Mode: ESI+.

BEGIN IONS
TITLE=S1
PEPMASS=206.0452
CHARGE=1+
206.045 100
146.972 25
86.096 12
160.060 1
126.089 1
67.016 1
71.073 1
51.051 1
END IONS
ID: Losses from the precursor: C3H9N to 146.972. Likely choline sulfate, C[N+](C)(C)CCOS(=O)(=O)[O-] (C5H13NO4S, [M+Na]+). Estimated probability 0.80. Observed at 107 s.
Chance of each structure for C5H13NO4S [M+Na]+: 80% choline sulfate, C[N+](C)(C)CCOS(=O)(=O)[O-]; 20% none of these

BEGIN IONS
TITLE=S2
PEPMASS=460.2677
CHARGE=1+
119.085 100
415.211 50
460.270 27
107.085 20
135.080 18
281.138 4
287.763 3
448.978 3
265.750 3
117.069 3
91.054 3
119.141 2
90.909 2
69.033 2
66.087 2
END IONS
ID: Losses from the precursor: C2H7N to 415.211. By mass alone: 135.080 C9H11O+, 119.085 C9H11+, 107.085 C8H11+. Tentative formulas, best first: C26H38NO6+, score 0.68. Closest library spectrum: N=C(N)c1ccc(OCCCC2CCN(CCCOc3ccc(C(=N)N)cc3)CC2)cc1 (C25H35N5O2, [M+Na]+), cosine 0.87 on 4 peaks; too weak to name it. Observed at 1079 s.

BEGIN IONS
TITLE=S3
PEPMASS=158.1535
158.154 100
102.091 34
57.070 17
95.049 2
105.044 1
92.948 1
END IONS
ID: Losses from the precursor: C4H8 to 102.091. C9H20NO+; most likely C9H19NO as [M+H]+. No structure assigned. Estimated probability 0.82. Observed at 1045 s.

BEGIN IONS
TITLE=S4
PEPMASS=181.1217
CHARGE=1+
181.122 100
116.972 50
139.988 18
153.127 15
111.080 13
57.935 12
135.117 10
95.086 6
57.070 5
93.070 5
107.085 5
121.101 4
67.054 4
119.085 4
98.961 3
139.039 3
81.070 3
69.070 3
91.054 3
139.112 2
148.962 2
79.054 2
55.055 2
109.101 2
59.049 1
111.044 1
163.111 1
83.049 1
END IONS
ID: Losses from the precursor: CO to 153.127, CH2O2 to 135.117. The ion is C11H17O2+. Observed at 1073 s.

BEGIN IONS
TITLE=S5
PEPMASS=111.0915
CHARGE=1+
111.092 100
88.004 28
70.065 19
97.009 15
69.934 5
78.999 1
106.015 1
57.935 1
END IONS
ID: The ion is C6H11N2+. Possibly formed in the source. Observed at 32 s.

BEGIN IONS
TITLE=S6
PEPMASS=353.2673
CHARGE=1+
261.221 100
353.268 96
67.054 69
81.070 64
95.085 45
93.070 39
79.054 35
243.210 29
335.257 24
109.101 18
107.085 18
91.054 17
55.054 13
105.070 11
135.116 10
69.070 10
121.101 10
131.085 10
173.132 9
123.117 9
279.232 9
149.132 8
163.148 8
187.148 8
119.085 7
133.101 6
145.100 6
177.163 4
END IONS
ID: Losses from the precursor: H2O to 335.257. A weak lead: MG 18:3, C21H36O4, [M+H]+. Estimated probability 0.57. Observed at 1072 s.

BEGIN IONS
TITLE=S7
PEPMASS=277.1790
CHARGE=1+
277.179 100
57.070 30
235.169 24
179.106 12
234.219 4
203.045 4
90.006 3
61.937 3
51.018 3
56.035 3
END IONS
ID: Losses from the precursor: C2H2O to 235.169. C17H25O3+; most likely C17H24O3 as [M+H]+. No structure assigned. Estimated probability 0.79. Observed at 1055 s.
Chance of each structure for C17H24O3 [M+H]+: 21% (2,6-ditert-butyl-4-formylphenyl) acetate, CC(=O)Oc1c(C(C)(C)C)cc(C=O)cc1C(C)(C)C; 5% (2,4-ditert-butyl-6-formylphenyl) acetate, CC(=O)Oc1c(C=O)cc(C(C)(C)C)cc1C(C)(C)C; 3% (3,6-ditert-butyl-2-formylphenyl) acetate, CC(=O)Oc1c(C(C)(C)C)ccc(C(C)(C)C)c1C=O; 3% CC(=O)OC=C1C=C(C(C)(C)C)C(=O)C(C(C)(C)C)=C1; 68% none of these

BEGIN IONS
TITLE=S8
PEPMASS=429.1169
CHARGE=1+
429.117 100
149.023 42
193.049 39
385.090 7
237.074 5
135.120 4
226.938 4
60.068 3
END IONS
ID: C22H21O9+; most likely C22H20O9 as [M+H]+. No structure assigned. Estimated probability 0.80. Observed at 1005 s.
Chance of each structure for C22H20O9 [M+H]+: 14% O=C1OCCOCCOC(=O)c2ccc(cc2)C(=O)OCCOC(=O)c2ccc1cc2; 13% O=C1OCCOCCOC(=O)c2ccccc2C(=O)OCCOC(=O)c2ccccc21; 12% O=C1OCCOCCOC(=O)c2cccc(c2)C(=O)OCCOC(=O)c2cccc1c2; 61% none of these

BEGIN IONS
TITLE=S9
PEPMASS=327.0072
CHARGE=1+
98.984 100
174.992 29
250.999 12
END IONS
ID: Tentative composition C9H19Cl3O4P+. Estimated probability 0.80. Observed at 1064 s.
Chance of each structure for C9H18Cl3O4P [M+H]+: 19% Tris(2-chloropropyl) phosphate, CC(Cl)COP(=O)(OCC(C)Cl)OCC(C)Cl; 17% Tris(1-chloro-2-propyl)phosphate, CC(CCl)OP(=O)(OC(C)CCl)OC(C)CCl; 6% bis(1-chloropropan-2-yl) 2-chloropropyl phosphate, CC(Cl)COP(=O)(OC(C)CCl)OC(C)CCl; 4% 1-chloropropan-2-yl bis(2-chloropropyl) phosphate, CC(Cl)COP(=O)(OCC(C)Cl)OC(C)CCl; 4% Tris(3-chloropropyl) phosphate, O=P(OCCCCl)(OCCCCl)OCCCCl; 50% none of these

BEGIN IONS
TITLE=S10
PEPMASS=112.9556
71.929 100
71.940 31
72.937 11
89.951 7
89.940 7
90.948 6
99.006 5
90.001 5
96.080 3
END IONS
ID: Likely inorganic or metal-containing ion. Estimated probability 0.80. Observed at 33 s.

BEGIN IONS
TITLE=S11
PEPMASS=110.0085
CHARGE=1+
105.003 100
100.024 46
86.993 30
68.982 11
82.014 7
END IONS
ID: Probably not a sample metabolite as such: magnesium adduct ion, MgC3H4NO2+. Estimated probability 0.97. Observed at 86 s.

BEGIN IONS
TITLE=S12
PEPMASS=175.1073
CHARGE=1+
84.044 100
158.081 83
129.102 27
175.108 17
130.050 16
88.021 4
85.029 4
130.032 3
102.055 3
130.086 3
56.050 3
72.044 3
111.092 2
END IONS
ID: Losses from the precursor: NH3 to 158.081, C2H7N to 130.050, CH2O2 to 129.102, C3H9NO2 to 84.044. Likely Theanine, CCNC(=O)CCC(N)C(=O)O (C7H14N2O3, [M+H]+). Likely class: Carboxylic acids and derivatives. Estimated probability 0.88. Observed at 125 s.
Chance of each structure for C7H14N2O3 [M+H]+: 88% Theanine, CCNC(=O)CCC(N)C(=O)O; 12% none of these

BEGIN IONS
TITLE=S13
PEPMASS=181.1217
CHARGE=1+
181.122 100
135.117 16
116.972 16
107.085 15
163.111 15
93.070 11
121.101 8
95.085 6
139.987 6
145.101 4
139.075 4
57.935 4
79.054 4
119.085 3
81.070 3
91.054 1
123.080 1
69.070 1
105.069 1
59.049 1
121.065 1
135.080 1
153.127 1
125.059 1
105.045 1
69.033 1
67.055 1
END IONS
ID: Losses from the precursor: H2O to 163.111, 2 H2O to 145.101, CH2O2 to 135.117, C2H4O2 to 121.101. Likely Dihydroactinidiolide, CC1(C)CCCC2(C)OC(=O)C=C12 (C11H16O2, [M+H]+). Estimated probability 0.81. Observed at 1035 s.
Chance of each structure for C11H16O2 [M+H]+: 81% Dihydroactinidiolide, CC1(C)CCCC2(C)OC(=O)C=C12; 19% none of these

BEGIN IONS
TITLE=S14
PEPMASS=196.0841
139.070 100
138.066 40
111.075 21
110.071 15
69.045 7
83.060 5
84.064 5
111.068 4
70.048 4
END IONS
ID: By mass alone: 138.066 C6H8N3O+, 110.071 C5H8N3+, 69.045 C3H5N2+. Possible markers: 110.071 (histidine immonium). Observed at 421 s.

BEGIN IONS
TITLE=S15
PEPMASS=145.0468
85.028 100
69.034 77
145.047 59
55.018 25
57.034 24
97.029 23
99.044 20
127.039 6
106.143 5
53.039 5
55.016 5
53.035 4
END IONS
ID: [M+Na]+ of C4H10O4; best candidate, uncertain: Erythritol, OCC(O)C(O)CO. Likely class: Organooxygen compounds. Estimated probability 0.67. Observed at 108 s.
Chance of each structure for C4H10O4 [M+Na]+: 67% Erythritol, OCC(O)C(O)CO; 33% none of these

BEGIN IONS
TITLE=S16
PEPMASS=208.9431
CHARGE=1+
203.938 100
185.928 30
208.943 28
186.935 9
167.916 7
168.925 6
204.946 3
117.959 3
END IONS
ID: Likely inorganic or metal-containing ion. Estimated probability 0.80. Observed at 33 s.

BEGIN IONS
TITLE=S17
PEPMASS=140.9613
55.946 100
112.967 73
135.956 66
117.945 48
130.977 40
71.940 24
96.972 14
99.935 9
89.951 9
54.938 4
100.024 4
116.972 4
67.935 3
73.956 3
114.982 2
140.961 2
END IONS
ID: Likely inorganic or metal-containing ion. Estimated probability 0.80. Observed at 87 s.

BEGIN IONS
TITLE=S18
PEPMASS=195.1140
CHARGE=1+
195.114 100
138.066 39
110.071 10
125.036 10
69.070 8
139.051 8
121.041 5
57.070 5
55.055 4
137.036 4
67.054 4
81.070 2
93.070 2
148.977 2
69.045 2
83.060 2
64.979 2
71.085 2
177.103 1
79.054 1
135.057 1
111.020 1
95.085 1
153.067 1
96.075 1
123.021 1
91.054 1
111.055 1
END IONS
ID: Losses from the precursor: C4H8 to 139.051. The ion is C8H20O3P+. A better scan would help confirm this. Observed at 1009 s.

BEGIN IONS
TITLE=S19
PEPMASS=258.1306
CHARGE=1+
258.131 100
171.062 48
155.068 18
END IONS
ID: C10H21NNaO5+; most likely C10H21NO5 as [M+Na]+. No structure assigned. Estimated probability 0.82. Observed at 114 s.

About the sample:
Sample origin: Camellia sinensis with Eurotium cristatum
Study design: Solid-state fermentation of Fuzhuan brick tea with Eurotium cristatum was followed over several days under different temperatures and moisture contents. The design compares fermentation time, temperature and initial moisture, with blanks, media controls and QC runs.
Setting: 25 C fermentation temperature
Medium: 17% initial moisture
Study: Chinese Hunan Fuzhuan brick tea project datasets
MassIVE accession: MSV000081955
